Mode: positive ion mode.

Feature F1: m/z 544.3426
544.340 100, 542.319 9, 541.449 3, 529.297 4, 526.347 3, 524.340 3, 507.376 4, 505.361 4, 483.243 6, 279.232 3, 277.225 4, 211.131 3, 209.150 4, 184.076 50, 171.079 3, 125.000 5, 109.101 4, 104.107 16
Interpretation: Ion C28H51NO7P+, likely [M+H]+ of C28H50NO7P; structure open. It comes off at 438 s.
Annotated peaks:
- 544.340 precursor
- 279.232 C18H31O2+
- 171.079 C5H16O4P+
- 125.000 C2H6O4P+
- 109.101 C8H13+
- 104.107 C5H14NO+

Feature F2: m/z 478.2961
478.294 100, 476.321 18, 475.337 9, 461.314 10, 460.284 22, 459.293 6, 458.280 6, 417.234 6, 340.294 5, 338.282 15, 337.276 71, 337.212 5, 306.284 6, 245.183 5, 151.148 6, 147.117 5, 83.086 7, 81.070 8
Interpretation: Ion C23H45NO7P+, likely [M+H]+ of C23H44NO7P; structure open. Likely class: Glycerophospholipids. It comes off at 432 s.
Annotated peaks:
- 478.294 precursor
- 460.284 C23H43NO6P+
- 337.276 C21H37O3+
- 306.284 C20H36NO+
- 151.148 C11H19+
- 147.117 C11H15+
- 83.086 C6H11+
- 81.070 C6H9+

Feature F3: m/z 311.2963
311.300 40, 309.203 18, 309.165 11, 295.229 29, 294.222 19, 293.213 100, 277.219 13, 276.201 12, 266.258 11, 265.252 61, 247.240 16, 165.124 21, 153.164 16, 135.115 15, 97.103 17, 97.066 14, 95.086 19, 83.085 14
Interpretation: Tentative composition C20H39O2+. Some main peaks are unassigned, so the spectrum may be mixed. It comes off at 426 s.

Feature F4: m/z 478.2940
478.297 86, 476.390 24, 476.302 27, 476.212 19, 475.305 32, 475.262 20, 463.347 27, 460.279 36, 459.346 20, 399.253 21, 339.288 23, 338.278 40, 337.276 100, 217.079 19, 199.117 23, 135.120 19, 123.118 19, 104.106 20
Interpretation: Tentative composition C23H45NO7P+. It comes off at 435 s.

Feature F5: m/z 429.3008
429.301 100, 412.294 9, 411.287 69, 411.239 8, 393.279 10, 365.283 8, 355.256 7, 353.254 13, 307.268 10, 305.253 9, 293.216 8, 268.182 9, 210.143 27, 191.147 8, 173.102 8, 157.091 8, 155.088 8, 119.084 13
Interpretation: Tentative composition C27H41O4+. This scan alone may not settle the call. It comes off at 437 s.
Annotated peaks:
- 429.301 precursor
- 411.287 C27H39O3+
- 393.279 C27H37O2+
- 365.283 C26H37O+
- 353.254 C24H33O2+
- 307.268 C20H35O2+
- 305.253 C20H33O2+
- 293.216 C18H29O3+
- 155.088 C12H11+

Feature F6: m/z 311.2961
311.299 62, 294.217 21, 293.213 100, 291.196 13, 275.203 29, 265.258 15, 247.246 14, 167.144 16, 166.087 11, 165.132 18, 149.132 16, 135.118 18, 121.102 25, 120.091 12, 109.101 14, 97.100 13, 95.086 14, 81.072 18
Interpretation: Tentative composition C20H39O2+. This scan alone may not settle the call. It comes off at 427 s.

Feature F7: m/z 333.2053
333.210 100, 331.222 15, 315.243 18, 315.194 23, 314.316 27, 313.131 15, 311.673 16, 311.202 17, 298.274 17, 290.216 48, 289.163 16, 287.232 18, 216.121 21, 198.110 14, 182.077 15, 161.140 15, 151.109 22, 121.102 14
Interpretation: Tentative composition C18H30NaO4+. This ion alone may not settle the call. Some main peaks are unassigned, so the spectrum may be mixed. It comes off at 433 s.

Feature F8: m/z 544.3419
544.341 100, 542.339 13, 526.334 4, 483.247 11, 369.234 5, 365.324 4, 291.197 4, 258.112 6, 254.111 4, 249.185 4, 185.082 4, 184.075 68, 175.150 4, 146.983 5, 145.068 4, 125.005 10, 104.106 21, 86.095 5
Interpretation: A weak lead: LPC 20:4, C28H50NO7P, [M+H]+. It comes off at 436 s.
Annotated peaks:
- 526.334 C28H49NO6P+
- 291.197 C18H27O3+
- 249.185 C16H25O2+
- 185.082 C9H13O4+
- 175.150 C13H19+
- 104.106 C5H14NO+

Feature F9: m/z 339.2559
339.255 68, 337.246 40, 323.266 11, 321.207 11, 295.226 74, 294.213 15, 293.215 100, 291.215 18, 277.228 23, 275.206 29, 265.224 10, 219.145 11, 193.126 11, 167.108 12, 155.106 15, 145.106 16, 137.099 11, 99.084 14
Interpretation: Tentative composition C20H35O4+. This scan alone may not settle the call. It comes off at 431 s.

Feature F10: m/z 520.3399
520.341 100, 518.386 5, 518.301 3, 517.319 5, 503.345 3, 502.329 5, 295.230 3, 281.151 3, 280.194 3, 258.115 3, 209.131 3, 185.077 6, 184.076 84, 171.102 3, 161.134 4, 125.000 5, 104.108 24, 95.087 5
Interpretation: A weak lead: LPC 18:2, C26H50NO7P, [M+H]+. It comes off at 438 s.
Annotated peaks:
- 520.341 precursor
- 502.329 C26H49NO6P+
- 161.134 C12H17+
- 125.000 C2H6O4P+
- 104.108 C5H14NO+
- 95.087 C7H11+

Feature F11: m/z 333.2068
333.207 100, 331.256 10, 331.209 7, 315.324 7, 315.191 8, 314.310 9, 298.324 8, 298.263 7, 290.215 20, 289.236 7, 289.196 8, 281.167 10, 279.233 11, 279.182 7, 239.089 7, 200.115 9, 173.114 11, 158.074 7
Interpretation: Tentative composition C18H30NaO4+. This ion alone may not settle the call. It comes off at 432 s.

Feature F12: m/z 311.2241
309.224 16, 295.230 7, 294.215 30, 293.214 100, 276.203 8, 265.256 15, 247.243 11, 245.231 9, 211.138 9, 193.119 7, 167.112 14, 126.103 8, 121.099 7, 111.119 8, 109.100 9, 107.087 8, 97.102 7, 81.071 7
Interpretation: Ion C18H31O4+, likely [M+H]+ of C18H30O4; structure open. This scan alone may not settle the call. It comes off at 431 s.
Annotated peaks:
- 293.214 C18H29O3+
- 111.119 C8H15+
- 109.100 C8H13+
- 107.087 C8H11+
- 97.102 C7H13+
- 81.071 C6H9+

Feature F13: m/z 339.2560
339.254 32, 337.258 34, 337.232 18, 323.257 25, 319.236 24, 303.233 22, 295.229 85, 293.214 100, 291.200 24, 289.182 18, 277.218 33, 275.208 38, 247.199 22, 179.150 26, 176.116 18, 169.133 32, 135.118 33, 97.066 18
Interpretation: Tentative composition C20H35O4+. This scan alone may not settle the call. Some main peaks are unassigned, so the spectrum may be mixed. It comes off at 432 s.

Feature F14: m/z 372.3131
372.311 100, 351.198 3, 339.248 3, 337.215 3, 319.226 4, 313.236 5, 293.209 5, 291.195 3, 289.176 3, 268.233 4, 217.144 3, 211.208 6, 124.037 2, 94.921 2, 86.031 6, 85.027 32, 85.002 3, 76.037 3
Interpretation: Tentative composition C21H42NO4+. It comes off at 427 s.
Annotated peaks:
- 372.311 precursor
- 313.236 C18H33O4+
- 217.144 C11H21O4+
- 211.208 C14H27O+
- 85.027 C4H5O2+

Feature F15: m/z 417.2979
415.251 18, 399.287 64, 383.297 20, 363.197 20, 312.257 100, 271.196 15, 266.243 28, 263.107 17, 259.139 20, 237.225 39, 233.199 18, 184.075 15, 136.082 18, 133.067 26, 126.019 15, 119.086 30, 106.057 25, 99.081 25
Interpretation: Ion C21H41N2O6+, likely [M+H]+ of C21H40N2O6; structure open. Likely class: Carboxylic acids and derivatives. This scan alone may not settle the call. It comes off at 436 s.
Ranked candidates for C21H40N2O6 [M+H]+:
- CCCCCCCCCCCCCC(O)CC(=O)NCC(=O)NC(CO)C(=O)O (in silico) 0.18
- CC(C)CCCCCCCCCCC(O)CC(=O)NCC(=O)NC(CO)C(=O)O (in silico) 0.03
- something else 0.79
Annotated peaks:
- 399.287 C21H39N2O5+
- 312.257 C18H34NO3+
- 237.225 C16H29O+
- 184.075 C12H10NO+
- 133.067 C9H9O+
- 126.019 C5H4NO3+
- 119.086 C9H11+
- 99.081 C6H11O+

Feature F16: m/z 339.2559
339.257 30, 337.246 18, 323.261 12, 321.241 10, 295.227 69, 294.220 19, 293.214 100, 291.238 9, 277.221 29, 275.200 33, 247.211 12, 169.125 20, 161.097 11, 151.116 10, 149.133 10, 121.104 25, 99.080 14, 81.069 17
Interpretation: Tentative composition C20H35O4+. It comes off at 428 s.
Annotated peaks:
- 339.257 precursor
- 321.241 C20H33O3+
- 295.227 C18H31O3+
- 293.214 C18H29O3+
- 277.221 C18H29O2+
- 275.200 C18H27O2+
- 169.125 C10H17O2+
- 161.097 C11H13O+
- 149.133 C11H17+
- 99.080 C6H11O+
- 81.069 C6H9+

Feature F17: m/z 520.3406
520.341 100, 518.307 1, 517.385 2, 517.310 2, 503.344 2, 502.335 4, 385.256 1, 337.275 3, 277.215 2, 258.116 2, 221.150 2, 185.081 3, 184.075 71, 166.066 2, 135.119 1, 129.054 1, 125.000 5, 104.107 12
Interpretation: Ion C26H51NO7P+, likely [M+H]+ of C26H50NO7P; structure open. It comes off at 434 s.
Annotated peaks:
- 520.341 precursor
- 502.335 C26H49NO6P+
- 337.275 C21H37O3+
- 125.000 C2H6O4P+
- 104.107 C5H14NO+

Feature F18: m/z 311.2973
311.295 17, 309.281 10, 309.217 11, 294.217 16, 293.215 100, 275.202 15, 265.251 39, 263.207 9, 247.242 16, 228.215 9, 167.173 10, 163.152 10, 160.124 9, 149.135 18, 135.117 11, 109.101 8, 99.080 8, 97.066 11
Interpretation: Tentative composition C20H39O2+. This scan alone may not settle the call. Some main peaks are unassigned, so the spectrum may be mixed. It comes off at 430 s.

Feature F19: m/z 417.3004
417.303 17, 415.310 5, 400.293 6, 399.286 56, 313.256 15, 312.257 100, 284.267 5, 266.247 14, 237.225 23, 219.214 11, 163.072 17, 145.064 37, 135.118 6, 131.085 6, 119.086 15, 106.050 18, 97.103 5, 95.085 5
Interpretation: Ion C21H41N2O6+, likely [M+H]+ of C21H40N2O6; structure open. This scan alone may not settle the call. It comes off at 432 s.
Ranked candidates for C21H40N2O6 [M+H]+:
- CCCCCCCCCCCCCC(O)CC(=O)NCC(=O)NC(CO)C(=O)O (in silico) 0.18
- CC(C)CCCCCCCCCCC(O)CC(=O)NCC(=O)NC(CO)C(=O)O (in silico) 0.03
- something else 0.79
Annotated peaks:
- 417.303 precursor
- 399.286 C21H39N2O5+
- 312.257 C18H34NO3+
- 266.247 C17H32NO+
- 237.225 C16H29O+
- 219.214 C16H27+
- 163.072 C5H11N2O4+
- 135.118 C10H15+
- 131.085 C10H11+
- 119.086 C9H11+
- 106.050 C3H8NO3+
- 97.103 C7H13+
- 95.085 C7H11+

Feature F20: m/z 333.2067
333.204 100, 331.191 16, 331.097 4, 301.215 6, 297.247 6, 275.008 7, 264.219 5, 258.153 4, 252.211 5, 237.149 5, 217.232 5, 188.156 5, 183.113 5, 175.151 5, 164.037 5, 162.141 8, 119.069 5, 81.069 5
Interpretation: Tentative composition C18H30NaO4+. This ion alone may not settle the call. It comes off at 438 s.

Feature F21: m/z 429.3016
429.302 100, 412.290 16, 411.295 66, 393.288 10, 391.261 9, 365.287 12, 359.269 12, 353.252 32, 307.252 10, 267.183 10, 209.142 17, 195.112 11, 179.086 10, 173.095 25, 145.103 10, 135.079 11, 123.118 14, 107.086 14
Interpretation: Tentative composition C27H41O4+. This scan alone may not settle the call. It comes off at 439 s.
Annotated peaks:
- 429.302 precursor
- 411.295 C27H39O3+
- 365.287 C26H37O+
- 353.252 C24H33O2+
- 179.086 C14H11+
- 173.095 C12H13O+
- 145.103 C11H13+
- 123.118 C9H15+
- 107.086 C8H11+

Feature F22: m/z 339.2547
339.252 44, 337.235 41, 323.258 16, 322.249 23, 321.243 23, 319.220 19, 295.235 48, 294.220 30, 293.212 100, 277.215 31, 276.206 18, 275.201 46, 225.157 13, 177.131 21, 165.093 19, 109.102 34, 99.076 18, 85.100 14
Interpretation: Tentative composition C20H35O4+. It comes off at 430 s.

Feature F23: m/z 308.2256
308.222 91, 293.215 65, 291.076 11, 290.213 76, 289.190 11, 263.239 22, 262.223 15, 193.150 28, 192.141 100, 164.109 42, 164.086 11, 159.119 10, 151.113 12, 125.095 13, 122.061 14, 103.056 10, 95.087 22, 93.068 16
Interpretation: Ion C18H30NO3+, likely [M+H]+ of C18H29NO3; structure open. This scan alone may not settle the call. It comes off at 431 s.
Ranked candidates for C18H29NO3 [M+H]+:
- CCCCCc1ccc(C(=O)CCCCCCCC(=O)O)[nH]1 (in silico) 0.14
- something else 0.86
Annotated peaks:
- 308.222 precursor
- 290.213 C18H28NO2+
- 192.141 C12H18NO+
- 164.109 C10H14NO+
- 159.119 C12H15+
- 151.113 C10H15O+
- 122.061 C7H8NO+
- 103.056 C8H7+
- 95.087 C7H11+

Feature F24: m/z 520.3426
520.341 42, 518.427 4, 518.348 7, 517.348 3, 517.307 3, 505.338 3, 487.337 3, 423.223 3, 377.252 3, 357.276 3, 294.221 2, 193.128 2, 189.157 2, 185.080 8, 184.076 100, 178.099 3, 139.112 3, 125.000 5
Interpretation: Ion C26H51NO7P+, likely [M+H]+ of C26H50NO7P; structure open. This scan alone may not settle the call. It comes off at 428 s.
Annotated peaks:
- 520.341 precursor
- 125.000 C2H6O4P+

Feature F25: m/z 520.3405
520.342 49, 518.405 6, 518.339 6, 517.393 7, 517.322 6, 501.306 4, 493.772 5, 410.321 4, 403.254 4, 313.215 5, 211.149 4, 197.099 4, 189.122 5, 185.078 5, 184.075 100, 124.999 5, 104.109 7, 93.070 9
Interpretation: A weak lead: LPC 18:2, C26H50NO7P, [M+H]+. It comes off at 429 s.
Annotated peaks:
- 520.342 precursor
- 313.215 C14H34O5P+
- 197.099 C14H13O+
- 124.999 C2H6O4P+
- 104.109 C5H14NO+
- 93.070 C7H9+

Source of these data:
Organism or sample type: Mus musculus
Mass spectrometer: maXis
Preparation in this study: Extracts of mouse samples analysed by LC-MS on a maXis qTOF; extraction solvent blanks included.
Genotype: Cd8a knockout
Model: MUP-uPA
Data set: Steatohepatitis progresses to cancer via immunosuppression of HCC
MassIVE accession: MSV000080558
